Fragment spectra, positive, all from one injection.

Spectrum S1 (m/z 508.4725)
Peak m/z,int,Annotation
183.212,227,C13H27+
226.214,581,C14H28NO+
227.156,220,
227.212,200,
244.218,627,
245.217,166,
254.208,232,
254.248,999,C16H32NO+
255.254,282,
272.259,323,C16H34NO2+
273.265,164,
282.298,200,
387.301,176,
508.466,263,C32H62NO3+ (precursor)
Result: Best ion formula, uncertain: C32H62NO3+. (p = 0.63). Eluted at 586 s.

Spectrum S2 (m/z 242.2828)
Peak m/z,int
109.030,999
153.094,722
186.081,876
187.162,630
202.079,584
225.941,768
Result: Best ion formula, uncertain: C16H36N+. Eluted at 593 s.

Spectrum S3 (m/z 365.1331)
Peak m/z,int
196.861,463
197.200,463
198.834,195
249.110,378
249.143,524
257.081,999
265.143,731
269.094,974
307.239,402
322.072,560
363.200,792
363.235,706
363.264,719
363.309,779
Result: Best ion formula, uncertain: C20H22NaO5+. This ion alone may not settle the call. Eluted at 594 s.

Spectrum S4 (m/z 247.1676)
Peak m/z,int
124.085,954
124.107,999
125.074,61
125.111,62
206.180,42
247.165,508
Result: Best ion formula, uncertain: C12H19N6+. This scan alone may not settle the call. Some main peaks are unassigned, so the spectrum may be mixed. Eluted at 596 s.

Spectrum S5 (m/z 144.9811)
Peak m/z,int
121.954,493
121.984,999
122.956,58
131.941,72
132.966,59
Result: Best ion formula, uncertain: C2H7ClO3P+. This scan alone may not settle the call. Eluted at 596 s.

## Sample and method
Organism: Homo sapiens
MS platform: maXis
Preparation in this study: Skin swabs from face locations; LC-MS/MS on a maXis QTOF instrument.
Material: facial skin swab
Time: day 1, 0 hours after first use
Treatment: Colgate facial cleanser
Title: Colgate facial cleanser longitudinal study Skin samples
Keywords: Facial cleanser, skin, temporal
Repository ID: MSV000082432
